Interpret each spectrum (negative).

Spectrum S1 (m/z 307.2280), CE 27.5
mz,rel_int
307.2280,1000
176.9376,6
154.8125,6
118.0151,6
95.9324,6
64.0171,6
Tentative composition C19H31O3-.

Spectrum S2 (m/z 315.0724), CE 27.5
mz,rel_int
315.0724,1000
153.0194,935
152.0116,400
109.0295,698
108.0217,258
[M-H]- of C13H16O9; a weak lead is 2,3-dihydroxybenzoic acid 3-O-glucoside, O=C(O)c1cccc(OC2OC(CO)C(O)C(O)C2O)c1O or something close to it. Class: Organooxygen compounds.
Possible structures for C13H16O9 [M-H]- (probability): 2,3-dihydroxybenzoic acid 3-O-glucoside, O=C(O)c1cccc(OC2OC(CO)C(O)C(O)C2O)c1O, p=18%; Protocatechuic acid 3-glucoside, O=C(O)c1ccc(O)c(OC2OC(CO)C(O)C(O)C2O)c1, p=9%; Protocatechuic acid 4-O-beta-glucoside, O=C(O)c1ccc(OC2OC(CO)C(O)C(O)C2O)c(O)c1, p=6%; something else, p=67%
Peaks: 315.0724 = C13H15O9- (precursor); 153.0194 = C7H5O4-; 152.0116 = C7H4O4-•; 109.0295 = C6H5O2-; 108.0217 = C6H4O2-•

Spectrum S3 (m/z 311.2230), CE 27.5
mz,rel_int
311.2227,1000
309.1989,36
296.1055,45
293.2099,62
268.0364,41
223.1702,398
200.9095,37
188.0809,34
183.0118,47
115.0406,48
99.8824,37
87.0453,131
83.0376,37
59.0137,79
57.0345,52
Tentative composition C18H31O4-. The call may need more than this one scan.
Peaks: 311.2227 = C18H31O4- (precursor); 223.1702 = C14H23O2- (loss of C4H8O2); 115.0406 = C5H7O3-; 87.0453 = C4H7O2-; 59.0137 = C2H3O2-; 57.0345 = C3H5O-

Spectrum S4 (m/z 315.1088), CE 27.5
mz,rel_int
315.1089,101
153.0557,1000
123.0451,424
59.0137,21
[M-H]- of C14H20O8; a weak lead is Cimidahurinine, OCCc1ccc(O)c(OC2OC(CO)C(O)C(O)C2O)c1 or something close to it. Class: Organooxygen compounds.
Possible structures for C14H20O8 [M-H]- (probability): 2-Hydroxy-4-(2-hydroxyethyl)phenyl-beta-D-glucopyranoside, OCCc1ccc(OC2OC(CO)C(O)C(O)C2O)c(O)c1, p=10%; Cimidahurinine, OCCc1ccc(O)c(OC2OC(CO)C(O)C(O)C2O)c1, p=5%; something else, p=85%
Peaks: 315.1089 = C14H19O8- (precursor); 153.0557 = C8H9O3-; 123.0451 = C7H7O2-

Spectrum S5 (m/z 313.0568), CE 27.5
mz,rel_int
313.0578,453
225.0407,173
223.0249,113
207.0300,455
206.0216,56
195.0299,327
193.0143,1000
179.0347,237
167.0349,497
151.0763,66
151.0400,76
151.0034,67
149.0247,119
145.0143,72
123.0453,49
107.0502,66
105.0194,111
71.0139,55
[M-H]- of C13H14O9; best candidate, uncertain: Norbergenin, O=C1OC2C(OC(CO)C(O)C2O)c2c1cc(O)c(O)c2O.
Possible structures for C13H14O9 [M-H]- (probability): Norbergenin, O=C1OC2C(OC(CO)C(O)C2O)c2c1cc(O)c(O)c2O, p=50%; something else, p=50%
Peaks: 313.0578 = C13H13O9- (precursor); 225.0407 = C10H9O6- (loss of C3H4O3); 223.0249 = C10H7O6- (loss of C3H6O3); 207.0300 = C10H7O5-; 195.0299 = C9H7O5-; 193.0143 = C9H5O5-; 179.0347 = C9H7O4-; 167.0349 = C8H7O4-; 151.0763 = C9H11O2-; 151.0400 = C8H7O3-; 149.0247 = C8H5O3-; 145.0143 = C5H5O5-; 123.0453 = C7H7O2-; 107.0502 = C7H7O-; 105.0194 = C3H5O4-; 71.0139 = C3H3O2-

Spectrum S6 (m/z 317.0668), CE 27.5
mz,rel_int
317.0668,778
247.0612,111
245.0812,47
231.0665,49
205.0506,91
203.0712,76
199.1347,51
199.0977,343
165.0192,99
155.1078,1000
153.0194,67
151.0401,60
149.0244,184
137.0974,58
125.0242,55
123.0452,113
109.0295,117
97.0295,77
Composition C16H13O7-; not identified further.

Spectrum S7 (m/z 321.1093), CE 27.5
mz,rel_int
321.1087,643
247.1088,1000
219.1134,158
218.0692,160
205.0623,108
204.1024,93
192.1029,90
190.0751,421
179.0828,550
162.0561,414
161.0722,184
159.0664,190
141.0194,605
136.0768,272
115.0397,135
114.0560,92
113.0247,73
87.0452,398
Tentative composition C15H17N2O6-.
Peaks: 321.1087 = C15H17N2O6- (precursor); 247.1088 = C13H15N2O3- (loss of C2H2O3); 219.1134 = C12H15N2O2-; 218.0692 = C11H10N2O3-•; 205.0623 = C10H9N2O3-; 204.1024 = C12H14NO2-; 192.1029 = C11H14NO2-; 190.0751 = C10H10N2O2-•; 179.0828 = C9H11N2O2-; 162.0561 = C9H8NO2-; 161.0722 = C9H9N2O-; 159.0664 = C7H11O4-; 141.0194 = C6H5O4-; 136.0768 = C8H10NO-; 115.0397 = C5H7O3-; 114.0560 = C5H8NO2-; 113.0247 = C5H5O3-; 87.0452 = C4H7O2-

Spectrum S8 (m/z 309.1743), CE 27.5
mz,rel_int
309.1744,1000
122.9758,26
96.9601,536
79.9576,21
[M-H]- of C14H30O5S; probably C12-ae1s (tentative), CCCCCCCCCCCCOCCOS(=O)(=O)O or a near isomer. Class: Organic sulfuric acids and derivatives.
Possible structures for C14H30O5S [M-H]- (probability): C12-ae1s (tentative), CCCCCCCCCCCCOCCOS(=O)(=O)O, p=81%; something else, p=19%
Peaks: 309.1744 = C14H29O5S- (precursor); 122.9758 = C2H3O4S-; 96.9601 = HO4S-

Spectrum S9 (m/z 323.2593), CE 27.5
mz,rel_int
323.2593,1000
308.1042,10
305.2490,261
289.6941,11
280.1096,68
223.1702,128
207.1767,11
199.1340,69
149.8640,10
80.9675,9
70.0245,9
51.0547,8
A weak lead: FA 20:2;O, C20H36O3, [M-H]-.
Peaks: 323.2593 = C20H35O3- (precursor); 305.2490 = C20H33O2- (loss of H2O); 223.1702 = C14H23O2-; 199.1340 = C11H19O3-

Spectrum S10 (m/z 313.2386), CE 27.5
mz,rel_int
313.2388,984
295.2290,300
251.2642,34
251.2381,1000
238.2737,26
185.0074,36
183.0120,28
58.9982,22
A weak lead: FA 18:1;O2, C18H34O4, [M-H]-.
Peaks: 313.2388 = C18H33O4- (precursor); 295.2290 = C18H31O3- (loss of H2O); 251.2381 = C17H31O- (loss of CH2O3)

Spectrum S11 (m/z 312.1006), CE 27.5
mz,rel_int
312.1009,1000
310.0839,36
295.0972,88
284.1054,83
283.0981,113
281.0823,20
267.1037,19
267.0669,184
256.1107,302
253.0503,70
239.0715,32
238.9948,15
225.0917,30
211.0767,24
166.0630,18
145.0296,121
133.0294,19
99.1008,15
Losses from the precursor: CO to 284.1054. Candidate ion formulas, none certain: C14H19NO5P-, score 0.25.

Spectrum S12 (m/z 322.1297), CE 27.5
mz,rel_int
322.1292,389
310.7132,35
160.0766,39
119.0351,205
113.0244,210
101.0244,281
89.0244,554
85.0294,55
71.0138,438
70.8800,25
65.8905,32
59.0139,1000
[M-H]- of C16H21NO6; a weak lead is OCC1OC(OCCc2c[nH]c3ccccc23)C(O)C(O)C1O or something close to it.
Possible structures for C16H21NO6 [M-H]- (probability): OCC1OC(OCCc2c[nH]c3ccccc23)C(O)C(O)C1O, p=60%; something else, p=40%
Peaks: 322.1292 = C16H20NO6- (precursor); 119.0351 = C4H7O4-; 113.0244 = C5H5O3-; 101.0244 = C4H5O3-; 89.0244 = C3H5O3-; 85.0294 = C4H5O2-; 71.0138 = C3H3O2-; 59.0139 = C2H3O2-

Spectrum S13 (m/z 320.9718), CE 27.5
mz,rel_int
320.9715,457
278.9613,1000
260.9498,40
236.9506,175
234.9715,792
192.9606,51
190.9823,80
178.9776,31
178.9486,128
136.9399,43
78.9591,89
Reads as inorganic or metal-containing ion.

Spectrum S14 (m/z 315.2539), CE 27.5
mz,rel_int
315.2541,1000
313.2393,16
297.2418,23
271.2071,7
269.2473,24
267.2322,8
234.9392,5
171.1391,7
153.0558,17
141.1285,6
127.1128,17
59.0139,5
Tentative composition C18H35O4-. The call may need more than this one scan.

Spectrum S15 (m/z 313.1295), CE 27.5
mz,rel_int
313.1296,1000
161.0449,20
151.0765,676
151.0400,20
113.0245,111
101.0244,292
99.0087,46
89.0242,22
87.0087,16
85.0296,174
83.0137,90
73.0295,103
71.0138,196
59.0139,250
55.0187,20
[M-H]- of C15H22O7; a weak lead is OCC1OC(OCCCc2ccc(O)cc2)C(O)C(O)C1O or something close to it.
Possible structures for C15H22O7 [M-H]- (probability): OCC1OC(OCCCc2ccc(O)cc2)C(O)C(O)C1O, p=63%; CC(Cc1ccc(O)cc1)OC1OC(CO)C(O)C(O)C1O, p=4%; something else, p=33%
Peaks: 313.1296 = C15H21O7- (precursor); 151.0765 = C9H11O2-; 113.0245 = C5H5O3-; 101.0244 = C4H5O3-; 99.0087 = C4H3O3-; 85.0296 = C4H5O2-; 83.0137 = C4H3O2-; 73.0295 = C3H5O2-; 71.0138 = C3H3O2-; 59.0139 = C2H3O2-

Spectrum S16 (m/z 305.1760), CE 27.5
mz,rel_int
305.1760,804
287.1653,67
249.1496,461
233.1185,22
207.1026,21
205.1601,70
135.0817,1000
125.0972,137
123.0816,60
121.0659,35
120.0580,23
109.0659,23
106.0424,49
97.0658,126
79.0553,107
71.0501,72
A weak lead: FA 18:5;O2, C18H26O4, [M-H]-.
Peaks: 305.1760 = C18H25O4- (precursor); 287.1653 = C18H23O3- (loss of H2O); 249.1496 = C15H21O3- (loss of C3H4O); 205.1601 = C14H21O-; 135.0817 = C9H11O-; 125.0972 = C8H13O-; 123.0816 = C8H11O-; 97.0658 = C6H9O-; 79.0553 = C6H7-; 71.0501 = C4H7O-

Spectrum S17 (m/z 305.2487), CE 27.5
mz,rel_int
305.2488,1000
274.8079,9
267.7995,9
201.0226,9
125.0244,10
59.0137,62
Ion C20H33O2-, likely [M-H]- of C20H34O2; structure open.
Peaks: 305.2488 = C20H33O2- (precursor); 59.0137 = C2H3O2-

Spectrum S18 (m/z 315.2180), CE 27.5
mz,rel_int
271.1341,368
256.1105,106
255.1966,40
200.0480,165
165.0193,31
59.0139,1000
Tentative composition C17H31O5-.
Peaks: 255.1966 = C15H27O3- (loss of C2H4O2); 59.0139 = C2H3O2-

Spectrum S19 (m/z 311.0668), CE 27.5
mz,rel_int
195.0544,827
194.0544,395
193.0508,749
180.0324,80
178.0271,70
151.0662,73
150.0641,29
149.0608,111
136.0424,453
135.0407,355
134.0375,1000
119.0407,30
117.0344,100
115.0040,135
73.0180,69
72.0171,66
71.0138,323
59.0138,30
Low-mass fragments fit 117.0344 C8H5O-, 115.0040 C4H3O4-, 71.0138 C3H3O2-. Candidate ion formulas, none certain: C16H11N2O5-, score 0.11.

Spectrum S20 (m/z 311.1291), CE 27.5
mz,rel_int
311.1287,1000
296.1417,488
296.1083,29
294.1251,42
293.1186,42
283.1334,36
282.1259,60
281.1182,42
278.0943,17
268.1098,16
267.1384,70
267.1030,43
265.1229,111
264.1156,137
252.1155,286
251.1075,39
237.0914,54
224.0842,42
Composition C19H19O4-; not identified further.
Peaks: 311.1287 = C19H19O4- (precursor); 293.1186 = C19H17O3- (loss of H2O); 283.1334 = C18H19O3- (loss of CO); 282.1259 = C18H18O3-•; 281.1182 = C18H17O3- (loss of CH2O); 267.1384 = C18H19O2- (loss of CO2); 267.1030 = C17H15O3- (loss of C2H4O); 265.1229 = C18H17O2- (loss of CH2O2); 264.1156 = C18H16O2-•; 252.1155 = C17H16O2-•; 251.1075 = C17H15O2- (loss of C2H4O2); 237.0914 = C16H13O2- (loss of C3H6O2)

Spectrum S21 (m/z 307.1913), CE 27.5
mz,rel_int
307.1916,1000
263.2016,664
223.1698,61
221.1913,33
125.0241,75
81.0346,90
[M-H]- of C18H28O4; a weak lead is Dodecanoylphloroglucinol, CCCCCCCCCCCC(=O)c1c(O)cc(O)cc1O or something close to it.
Possible structures for C18H28O4 [M-H]- (probability): Dodecanoylphloroglucinol, CCCCCCCCCCCC(=O)c1c(O)cc(O)cc1O, p=36%; 3-acetyl-4-hydroxy-6-undecylpyran-2-one, CCCCCCCCCCCc1cc(O)c(C(C)=O)c(=O)o1, p=4%; something else, p=60%
Peaks: 307.1916 = C18H27O4- (precursor); 263.2016 = C17H27O2- (loss of CO2); 223.1698 = C14H23O2- (loss of C4H4O2); 221.1913 = C15H25O- (loss of C3H2O3); 125.0241 = C6H5O3-; 81.0346 = C5H5O-

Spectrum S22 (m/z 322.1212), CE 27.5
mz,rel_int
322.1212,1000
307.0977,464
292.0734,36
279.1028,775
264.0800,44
Candidate ion formulas, none certain: C17H21ClNO3-, score 0.30.

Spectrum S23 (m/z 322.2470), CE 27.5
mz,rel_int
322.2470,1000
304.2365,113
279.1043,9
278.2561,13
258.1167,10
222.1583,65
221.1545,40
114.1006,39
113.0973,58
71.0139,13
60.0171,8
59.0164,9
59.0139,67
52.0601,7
Losses from the precursor: H2O to 304.2365. Low-mass fragments fit 113.0973 C7H13O-, 71.0139 C3H3O2-, 59.0139 C2H3O2-.

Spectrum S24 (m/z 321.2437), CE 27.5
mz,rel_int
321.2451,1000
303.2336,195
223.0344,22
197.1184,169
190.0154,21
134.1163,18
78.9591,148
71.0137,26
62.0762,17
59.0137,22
A weak lead: FA 20:3;O, C20H34O3, [M-H]-.
Peaks: 321.2451 = C20H33O3- (precursor); 303.2336 = C20H31O2- (loss of H2O); 197.1184 = C11H17O3-; 71.0137 = C3H3O2-; 59.0137 = C2H3O2-

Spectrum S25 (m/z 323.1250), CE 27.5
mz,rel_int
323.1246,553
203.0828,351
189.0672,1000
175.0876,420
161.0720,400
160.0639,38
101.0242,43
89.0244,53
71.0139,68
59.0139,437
Likely Quinoxalinedione + 2Methyl +, Cc1cc2[nH]c(=O)c(=O)n(CC(O)C(O)C(O)CO)c2cc1C (C15H20N2O6, [M-H]-). Class: Diazanaphthalenes.
Possible structures for C15H20N2O6 [M-H]- (probability): Quinoxalinedione + 2Methyl +, Cc1cc2[nH]c(=O)c(=O)n(CC(O)C(O)C(O)CO)c2cc1C, p=83%; something else, p=17%
Peaks: 323.1246 = C15H19N2O6- (precursor); 203.0828 = C11H11N2O2-; 189.0672 = C10H9N2O2-; 175.0876 = C10H11N2O-; 161.0720 = C9H9N2O-; 101.0242 = C4H5O3-; 89.0244 = C3H5O3-; 71.0139 = C3H3O2-; 59.0139 = C2H3O2-

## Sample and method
Study organism: Taxus wallichiana var. chinensis
Mass spectrometer: Q Exactive
Title: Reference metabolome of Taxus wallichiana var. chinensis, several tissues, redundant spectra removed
